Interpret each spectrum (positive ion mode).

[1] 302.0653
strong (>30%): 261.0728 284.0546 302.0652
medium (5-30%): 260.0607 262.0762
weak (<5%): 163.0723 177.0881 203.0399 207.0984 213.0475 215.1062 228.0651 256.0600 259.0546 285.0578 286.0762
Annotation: Likely formula C15H11NO6 ([M+H]+, ion C15H12NO6+). Some main peaks are unassigned, so the spectrum may be mixed. Eluted at 240 s.

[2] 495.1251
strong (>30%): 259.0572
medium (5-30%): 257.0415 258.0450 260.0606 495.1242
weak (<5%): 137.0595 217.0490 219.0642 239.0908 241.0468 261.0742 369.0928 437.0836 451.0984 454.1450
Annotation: Best ion formula, uncertain: C24H24NaO10+. Eluted at 240 s.
Annotated peaks: 137.0595: C8H9O2+; 257.0415: C12H10NaO5+; 259.0572: C12H12NaO5+; 495.1242: C24H24NaO10+ precursor

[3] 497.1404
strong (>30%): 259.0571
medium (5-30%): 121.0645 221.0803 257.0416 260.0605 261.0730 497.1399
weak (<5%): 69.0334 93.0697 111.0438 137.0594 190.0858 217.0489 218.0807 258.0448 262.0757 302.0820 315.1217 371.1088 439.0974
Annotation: Likely formula C24H26O10 ([M+Na]+, ion C24H26NaO10+). Eluted at 239 s.
Annotated peaks: 121.0645: C8H9O+; 221.0803: C12H13O4+; 257.0416: C12H10NaO5+; 259.0571: C12H12NaO5+; 261.0730: C12H14NaO5+; 497.1399: C24H26NaO10+ precursor

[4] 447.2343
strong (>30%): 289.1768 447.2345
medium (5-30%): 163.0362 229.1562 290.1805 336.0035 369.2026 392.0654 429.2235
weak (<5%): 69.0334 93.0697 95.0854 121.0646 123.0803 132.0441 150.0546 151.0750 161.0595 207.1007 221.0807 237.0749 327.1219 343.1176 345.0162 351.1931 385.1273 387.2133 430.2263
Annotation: Best ion formula, uncertain: C23H36NaO7+. Eluted at 249 s.
Annotated peaks: 69.0334: C4H5O+; 93.0697: C7H9+; 95.0854: C7H11+; 151.0750: C9H11O2+; 163.0362: C7H8NaO3+; 229.1562: C14H22NaO+; 289.1768: C16H26NaO3+; 369.2026: C21H30NaO4+ loss of C2H6O3; 387.2133: C21H32NaO5+ loss of C2H4O2; 429.2235: C23H34NaO6+ loss of H2O; 447.2345: C23H36NaO7+ precursor

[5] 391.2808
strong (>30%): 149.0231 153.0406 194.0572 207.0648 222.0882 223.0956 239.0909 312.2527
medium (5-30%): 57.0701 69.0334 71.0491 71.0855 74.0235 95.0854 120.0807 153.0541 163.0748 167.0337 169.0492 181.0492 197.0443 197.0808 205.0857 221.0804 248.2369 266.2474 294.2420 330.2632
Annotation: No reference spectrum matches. No confident formula. Fragments with one fitting formula: 169.0492 C8H9O4+, 153.0541 C8H9O3+, 120.0807 C8H10N+, 95.0854 C7H11+, 74.0235 C2H4NO2+, 71.0855 C5H11+, 71.0491 C4H7O+, 69.0334 C4H5O+, 57.0701 C4H9+. Eluted at 250 s.

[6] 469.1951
strong (>30%): 120.0805 162.0909
medium (5-30%): 166.0859 190.0858 208.0964 262.1068 417.0757
weak (<5%): 121.0838 129.0695 131.0490 133.0645 148.0754 161.0594 163.0962 177.0542 184.0754 185.0828 202.0856 203.0932 216.1016 230.0802 231.0884 234.1120 244.0964 280.1178 405.0754 421.0655 433.0704
Annotation: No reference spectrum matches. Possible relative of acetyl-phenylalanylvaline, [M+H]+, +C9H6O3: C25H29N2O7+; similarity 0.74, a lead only. Formula candidates: C25H29N2O7+ (81% of fragment height). Fragments with one fitting formula: 120.0805 C8H10N+. Possible markers: 120.0805 (phenylalanine immonium). Eluted at 247 s.

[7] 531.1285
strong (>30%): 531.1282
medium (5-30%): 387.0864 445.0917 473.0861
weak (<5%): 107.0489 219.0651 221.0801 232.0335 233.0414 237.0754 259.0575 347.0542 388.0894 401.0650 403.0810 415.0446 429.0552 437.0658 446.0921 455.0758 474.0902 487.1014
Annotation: Best ion formula, uncertain: C29H23O10+. This scan alone may not settle the call. Eluted at 247 s.
Annotated peaks: 107.0489: C7H7O+; 219.0651: C12H11O4+; 221.0801: C12H13O4+; 237.0754: C12H13O5+; 347.0542: C20H11O6+; 387.0864: C23H15O6+; 403.0810: C23H15O7+; 445.0917: C25H17O8+ loss of C4H6O2; 455.0758: C26H15O8+ loss of C3H8O2; 473.0861: C26H17O9+ loss of C3H6O; 487.1014: C27H19O9+ loss of C2H4O; 531.1282: C29H23O10+ precursor

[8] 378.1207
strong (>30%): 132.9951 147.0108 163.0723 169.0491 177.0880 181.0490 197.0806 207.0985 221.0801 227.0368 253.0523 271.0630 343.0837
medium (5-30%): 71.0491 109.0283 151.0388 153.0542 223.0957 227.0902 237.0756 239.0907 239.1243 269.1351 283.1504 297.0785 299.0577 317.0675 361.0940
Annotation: Composition C15H24NO8S+; not identified further. This ion alone may not settle the call. Eluted at 243 s.
Annotated peaks: 71.0491: C4H7O+; 109.0283: C6H5O2+; 132.9951: C4H5O3S+; 147.0108: C5H7O3S+; 151.0388: C8H7O3+; 153.0542: C8H9O3+; 169.0491: C8H9O4+; 181.0490: C9H9O4+; 197.0806: C10H13O4+; 221.0801: C12H13O4+; 223.0957: C12H15O4+; 227.0368: C10H11O4S+; 227.0902: C11H15O5+; 237.0756: C12H13O5+; 239.0907: C12H15O5+; 253.0523: C12H13O4S+; 271.0630: C12H15O5S+; 297.0785: C14H17O5S+ loss of CH7NO3; 299.0577: C13H15O6S+ loss of C2H9NO2; 317.0675: C13H17O7S+ loss of C2H7NO; 343.0837: C15H19O7S+ loss of H2O + NH3; 361.0940: C15H21O8S+ loss of NH3

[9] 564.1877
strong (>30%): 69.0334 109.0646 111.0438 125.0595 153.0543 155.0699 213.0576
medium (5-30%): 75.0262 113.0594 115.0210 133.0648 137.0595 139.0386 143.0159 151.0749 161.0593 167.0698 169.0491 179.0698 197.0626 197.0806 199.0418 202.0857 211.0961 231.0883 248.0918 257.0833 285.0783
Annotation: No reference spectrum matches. Formula candidates: C27H34NO10S+ (100% of fragment height). Fragments with one fitting formula: 169.0491 C8H9O4+, 155.0699 C8H11O3+, 153.0543 C8H9O3+, 139.0386 C7H7O3+, 137.0595 C8H9O2+, 125.0595 C7H9O2+, 113.0594 C6H9O2+, 111.0438 C6H7O2+, 109.0646 C7H9O+, 69.0334 C4H5O+. Eluted at 244 s.

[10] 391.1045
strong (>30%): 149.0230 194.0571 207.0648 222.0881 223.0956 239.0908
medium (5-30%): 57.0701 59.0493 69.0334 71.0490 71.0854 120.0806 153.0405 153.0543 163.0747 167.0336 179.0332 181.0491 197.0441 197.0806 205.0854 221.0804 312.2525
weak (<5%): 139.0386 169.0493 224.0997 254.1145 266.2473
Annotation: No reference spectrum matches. Formula candidates: C16H23O9S+ (94% of fragment height). Top candidate: [M+H]+ of C16H22O9S. If C16H23O9S+: fragment formulas: 239.0908 C12H15O5+, 223.0956 C12H15O4+, 221.0804 C12H13O4+, 207.0648 C11H11O4+, 205.0854 C12H13O3+, 197.0806 C10H13O4+, 197.0441 C9H9O5+, 181.0491 C9H9O4+, 179.0332 C9H7O4+, 169.0493 C8H9O4+, 167.0336 C8H7O4+, 163.0747 C10H11O2+, 153.0543 C8H9O3+, 149.0230 C8H5O3+, 139.0386 C7H7O3+, 71.0854 C5H11+, 71.0490 C4H7O+, 69.0334 C4H5O+, 59.0493 C3H7O+, 57.0701 C4H9+. Eluted at 253 s.

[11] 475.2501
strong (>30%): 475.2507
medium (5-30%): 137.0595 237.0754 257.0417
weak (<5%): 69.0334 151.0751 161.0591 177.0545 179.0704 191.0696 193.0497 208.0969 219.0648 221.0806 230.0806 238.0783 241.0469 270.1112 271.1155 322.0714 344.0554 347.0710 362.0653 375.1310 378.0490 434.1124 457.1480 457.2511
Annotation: Likely formula C21H40O10 ([M+Na]+, ion C21H40NaO10+). This ion alone may not settle the call. Eluted at 251 s.
Annotated peaks: 69.0334: C4H5O+; 137.0595: C8H9O2+; 151.0751: C9H11O2+; 161.0591: C10H9O2+; 177.0545: C10H9O3+; 179.0704: C10H11O3+; 191.0696: C11H11O3+; 193.0497: C10H9O4+; 219.0648: C12H11O4+; 221.0806: C12H13O4+; 237.0754: C12H13O5+; 271.1155: C11H20NaO6+; 475.2507: C21H40NaO10+ precursor

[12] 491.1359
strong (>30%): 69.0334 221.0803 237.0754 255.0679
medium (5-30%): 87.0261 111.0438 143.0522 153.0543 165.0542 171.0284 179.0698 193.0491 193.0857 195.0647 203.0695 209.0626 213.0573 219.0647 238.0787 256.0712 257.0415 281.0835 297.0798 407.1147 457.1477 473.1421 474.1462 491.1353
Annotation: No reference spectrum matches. Formula candidates: C24H27O9S+ (89% of fragment height). Fragments with one fitting formula: 171.0284 C7H7O5+, 153.0543 C8H9O3+, 111.0438 C6H7O2+, 69.0334 C4H5O+. Eluted at 249 s.

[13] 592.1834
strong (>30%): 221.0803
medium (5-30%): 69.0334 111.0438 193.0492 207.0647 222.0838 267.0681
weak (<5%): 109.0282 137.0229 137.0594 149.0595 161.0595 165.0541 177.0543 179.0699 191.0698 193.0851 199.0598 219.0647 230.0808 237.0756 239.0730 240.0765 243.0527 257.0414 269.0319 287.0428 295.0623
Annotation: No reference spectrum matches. No confident formula. Fragments with one fitting formula: 111.0438 C6H7O2+, 69.0334 C4H5O+. Eluted at 239 s.

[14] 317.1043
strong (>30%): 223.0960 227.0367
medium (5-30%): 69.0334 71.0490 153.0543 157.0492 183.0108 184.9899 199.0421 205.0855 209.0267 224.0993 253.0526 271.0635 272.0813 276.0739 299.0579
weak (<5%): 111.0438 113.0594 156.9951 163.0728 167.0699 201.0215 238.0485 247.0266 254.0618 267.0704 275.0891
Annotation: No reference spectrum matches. Formula candidates: C14H21O6S+ (81% of fragment height). Top candidate: [M+H]+ of C14H20O6S. If C14H21O6S+: fragment formulas: 271.0635 C12H15O5S+, 253.0526 C12H13O4S+, 247.0266 C9H11O6S+, 227.0367 C10H11O4S+, 223.0960 C12H15O4+, 205.0855 C12H13O3+, 201.0215 C8H9O4S+, 199.0421 C9H11O3S+, 184.9899 C7H5O4S+, 183.0108 C8H7O3S+, 157.0492 C7H9O4+, 153.0543 C8H9O3+, 113.0594 C6H9O2+, 111.0438 C6H7O2+, 71.0490 C4H7O+, 69.0334 C4H5O+. Mass differences fit C2H6O to 271.0635. Eluted at 242 s.

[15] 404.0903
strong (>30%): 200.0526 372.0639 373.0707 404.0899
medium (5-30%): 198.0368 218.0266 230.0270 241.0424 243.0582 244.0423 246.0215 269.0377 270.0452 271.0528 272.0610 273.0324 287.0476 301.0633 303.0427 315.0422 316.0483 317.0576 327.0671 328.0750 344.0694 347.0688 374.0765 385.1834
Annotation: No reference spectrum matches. Formula candidates: C18H18N3O6S+ (91% of fragment height); C12H19N3NaO11+ (91% of fragment height). Top candidate: [M+H]+ of C18H17N3O6S. If C18H18N3O6S+: peaks explained: 372.0639 C17H14N3O5S+, 347.0688 C16H15N2O5S+, 344.0694 C16H14N3O4S+, 328.0750 C16H14N3O3S+, 317.0576 C15H13N2O4S+, 315.0422 C15H11N2O4S+, 303.0427 C14H11N2O4S+, 301.0633 C15H13N2O3S+, 287.0476 C14H11N2O3S+, 273.0324 C13H9N2O3S+, 271.0528 C14H11N2O2S+, 269.0377 C14H9N2O2S+, 246.0215 C12H8NO3S+, 244.0423 C13H10NO2S+, 243.0582 C13H11N2OS+, 241.0424 C13H9N2OS+, 230.0270 C12H8NO2S+, 218.0266 C11H8NO2S+, 200.0526 C12H10NS+, 198.0368 C12H8NS+. Mass differences fit CH4O to 372.0639, C2H4O2 to 344.0694. Eluted at 252 s.

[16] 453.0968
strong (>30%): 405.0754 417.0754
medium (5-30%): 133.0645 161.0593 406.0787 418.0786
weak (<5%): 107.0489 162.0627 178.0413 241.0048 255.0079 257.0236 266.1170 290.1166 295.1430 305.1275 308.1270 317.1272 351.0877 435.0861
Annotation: Best ion formula, uncertain: C21H23Cl2N2O5+. Eluted at 246 s.
Annotated peaks: 133.0645: C9H9O+; 161.0593: C10H9O2+; 308.1270: C19H18NO3+; 405.0754: C20H19Cl2N2O3+ loss of CH4O2; 417.0754: C21H19Cl2N2O3+ loss of 2 H2O

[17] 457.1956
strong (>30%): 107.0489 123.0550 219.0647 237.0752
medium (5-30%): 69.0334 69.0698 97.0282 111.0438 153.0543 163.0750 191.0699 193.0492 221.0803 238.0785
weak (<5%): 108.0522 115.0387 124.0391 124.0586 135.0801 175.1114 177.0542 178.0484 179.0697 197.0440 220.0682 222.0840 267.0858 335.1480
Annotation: Best ion formula, uncertain: C24H29N2O7+. Eluted at 243 s.
Annotated peaks: 69.0334: C4H5O+; 69.0698: C5H9+; 97.0282: C5H5O2+; 107.0489: C7H7O+; 111.0438: C6H7O2+; 115.0387: C5H7O3+; 123.0550: C6H7N2O+; 124.0391: C6H6NO2+; 153.0543: C8H9O3+; 163.0750: C10H11O2+; 175.1114: C12H15O+; 191.0699: C11H11O3+; 193.0492: C10H9O4+; 219.0647: C12H11O4+; 221.0803: C12H13O4+; 237.0752: C12H13O5+; 335.1480: C18H23O6+

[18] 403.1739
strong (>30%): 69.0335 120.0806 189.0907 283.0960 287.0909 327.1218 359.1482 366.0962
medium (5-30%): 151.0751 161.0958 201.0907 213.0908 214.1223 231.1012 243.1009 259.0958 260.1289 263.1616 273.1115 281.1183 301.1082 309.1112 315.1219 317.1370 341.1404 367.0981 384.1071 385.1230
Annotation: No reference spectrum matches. Formula candidates: C22H27O7+ (79% of fragment height). Top candidate: [M+H]+ of C22H26O7. If C22H27O7+: main product ions: 359.1482 C20H23O6+, 327.1218 C19H19O5+, 317.1370 C18H21O5+, 315.1219 C18H19O5+, 309.1112 C19H17O4+, 287.0909 C16H15O5+, 283.0960 C17H15O4+, 273.1115 C16H17O4+, 259.0958 C15H15O4+, 243.1009 C15H15O3+, 231.1012 C14H15O3+, 213.0908 C14H13O2+, 201.0907 C13H13O2+, 189.0907 C12H13O2+, 161.0958 C11H13O+, 151.0751 C9H11O2+, 69.0335 C4H5O+. Eluted at 245 s.

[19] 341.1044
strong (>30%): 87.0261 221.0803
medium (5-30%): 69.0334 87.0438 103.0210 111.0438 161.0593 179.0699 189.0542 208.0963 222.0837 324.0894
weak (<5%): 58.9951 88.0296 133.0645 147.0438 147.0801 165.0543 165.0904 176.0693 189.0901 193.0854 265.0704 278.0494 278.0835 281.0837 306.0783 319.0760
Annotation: Best ion formula, uncertain: C16H21O6S+. This scan alone may not settle the call. Eluted at 239 s.
Annotated peaks: 69.0334: C4H5O+; 87.0261: C4H7S+; 87.0438: C4H7O2+; 103.0210: C4H7OS+; 111.0438: C6H7O2+; 161.0593: C10H9O2+; 179.0699: C10H11O3+; 189.0542: C11H9O3+; 221.0803: C12H13O4+; 281.0837: C14H17O4S+ loss of C2H4O2

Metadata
Sample origin: Alternaria
Mass spectrometer: Q Exactive
This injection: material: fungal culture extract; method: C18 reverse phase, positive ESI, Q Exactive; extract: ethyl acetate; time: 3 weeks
Study: Chemical and Genetic Fungal Diversity
